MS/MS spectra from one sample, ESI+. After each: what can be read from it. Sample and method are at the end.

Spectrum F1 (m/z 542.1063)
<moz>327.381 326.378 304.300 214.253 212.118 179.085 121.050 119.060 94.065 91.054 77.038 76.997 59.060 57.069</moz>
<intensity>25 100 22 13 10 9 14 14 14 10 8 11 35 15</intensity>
Low-mass fragments fit 94.065 C6H8N+, 91.054 C7H7+, 77.038 C6H5+. RT 1228 s.

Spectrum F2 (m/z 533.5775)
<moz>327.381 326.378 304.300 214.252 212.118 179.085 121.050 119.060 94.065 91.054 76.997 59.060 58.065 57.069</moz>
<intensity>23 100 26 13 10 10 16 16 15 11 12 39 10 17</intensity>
Low-mass fragments fit 94.065 C6H8N+, 91.054 C7H7+, 59.060 C2H7N2+. Candidate ion formulas, none certain: C36H73N2+ (score 0.13, explains 37%). RT 1226 s.

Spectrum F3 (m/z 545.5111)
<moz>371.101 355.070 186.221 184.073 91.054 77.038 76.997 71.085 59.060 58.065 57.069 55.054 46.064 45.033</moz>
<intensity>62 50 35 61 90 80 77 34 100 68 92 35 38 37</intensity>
Low-mass fragments fit 91.054 C7H7+, 77.038 C6H5+, 71.085 C5H11+, 59.060 C2H7N2+, 58.065 C3H8N+. RT 1227 s.

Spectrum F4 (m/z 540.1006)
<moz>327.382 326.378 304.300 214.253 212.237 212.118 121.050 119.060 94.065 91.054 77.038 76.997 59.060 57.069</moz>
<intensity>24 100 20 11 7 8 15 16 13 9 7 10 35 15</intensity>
Low-mass fragments fit 94.065 C6H8N+, 91.054 C7H7+, 59.060 C2H7N2+. RT 1229 s.

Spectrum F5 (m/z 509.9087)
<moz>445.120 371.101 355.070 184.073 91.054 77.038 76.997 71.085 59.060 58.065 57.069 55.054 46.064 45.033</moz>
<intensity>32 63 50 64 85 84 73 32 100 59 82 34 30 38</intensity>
Low-mass fragments fit 91.054 C7H7+, 71.085 C5H11+, 59.060 C2H7N2+, 58.065 C3H8N+. RT 1224 s.

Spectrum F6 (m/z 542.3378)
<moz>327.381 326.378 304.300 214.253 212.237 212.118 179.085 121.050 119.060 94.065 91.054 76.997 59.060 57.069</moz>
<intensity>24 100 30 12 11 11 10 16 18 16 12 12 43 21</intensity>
Low-mass fragments fit 94.065 C6H8N+, 91.054 C7H7+, 59.060 C2H7N2+. RT 1224 s.

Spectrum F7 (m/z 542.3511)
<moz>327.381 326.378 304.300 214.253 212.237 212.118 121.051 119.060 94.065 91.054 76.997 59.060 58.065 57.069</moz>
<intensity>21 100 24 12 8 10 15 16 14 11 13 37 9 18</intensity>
Low-mass fragments fit 94.065 C6H8N+, 91.054 C7H7+, 58.065 C3H8N+. RT 1226 s.

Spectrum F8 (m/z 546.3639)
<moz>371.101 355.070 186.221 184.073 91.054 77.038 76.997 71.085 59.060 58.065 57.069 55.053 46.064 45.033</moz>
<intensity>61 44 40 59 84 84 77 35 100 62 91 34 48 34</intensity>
Low-mass fragments fit 91.054 C7H7+, 71.085 C5H11+, 59.060 C2H7N2+. RT 1229 s.

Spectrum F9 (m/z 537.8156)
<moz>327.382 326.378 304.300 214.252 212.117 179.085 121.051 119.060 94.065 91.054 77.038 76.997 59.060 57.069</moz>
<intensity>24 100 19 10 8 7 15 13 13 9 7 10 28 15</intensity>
Low-mass fragments fit 94.065 C6H8N+, 91.054 C7H7+, 77.038 C6H5+. RT 1229 s.

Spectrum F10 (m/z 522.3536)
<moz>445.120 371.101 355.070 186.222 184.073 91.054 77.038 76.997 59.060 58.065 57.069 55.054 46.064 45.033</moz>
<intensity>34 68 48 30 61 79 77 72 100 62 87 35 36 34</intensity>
Low-mass fragments fit 91.054 C7H7+, 59.060 C2H7N2+, 58.065 C3H8N+. RT 1225 s.

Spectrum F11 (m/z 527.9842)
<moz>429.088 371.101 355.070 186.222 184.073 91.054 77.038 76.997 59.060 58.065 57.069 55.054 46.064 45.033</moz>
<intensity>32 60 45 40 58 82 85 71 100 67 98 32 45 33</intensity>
Low-mass fragments fit 91.054 C7H7+, 59.060 C2H7N2+, 58.065 C3H8N+. RT 1228 s.

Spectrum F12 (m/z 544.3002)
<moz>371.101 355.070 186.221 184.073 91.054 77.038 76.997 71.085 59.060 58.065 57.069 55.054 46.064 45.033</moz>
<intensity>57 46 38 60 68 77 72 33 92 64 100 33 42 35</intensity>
Low-mass fragments fit 91.054 C7H7+, 71.085 C5H11+, 59.060 C2H7N2+, 58.065 C3H8N+. RT 1230 s.

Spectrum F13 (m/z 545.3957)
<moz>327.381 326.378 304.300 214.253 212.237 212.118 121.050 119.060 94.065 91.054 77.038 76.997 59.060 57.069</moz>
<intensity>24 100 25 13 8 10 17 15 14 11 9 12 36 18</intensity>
Low-mass fragments fit 94.065 C6H8N+, 91.054 C7H7+, 77.038 C6H5+, 59.060 C2H7N2+. RT 1227 s.

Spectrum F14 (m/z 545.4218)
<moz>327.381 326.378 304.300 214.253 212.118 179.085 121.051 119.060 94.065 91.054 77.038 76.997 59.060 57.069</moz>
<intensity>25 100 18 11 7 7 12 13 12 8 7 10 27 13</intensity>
Low-mass fragments fit 94.065 C6H8N+, 91.054 C7H7+, 77.038 C6H5+, 59.060 C2H7N2+. RT 1230 s.

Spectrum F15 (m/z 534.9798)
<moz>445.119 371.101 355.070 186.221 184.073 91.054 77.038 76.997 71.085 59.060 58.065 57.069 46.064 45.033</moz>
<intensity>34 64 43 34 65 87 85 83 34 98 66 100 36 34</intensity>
Low-mass fragments fit 91.054 C7H7+, 71.085 C5H11+. RT 1227 s.

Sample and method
Study organism: Water
Sample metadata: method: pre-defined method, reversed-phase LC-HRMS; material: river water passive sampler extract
Keywords: Network
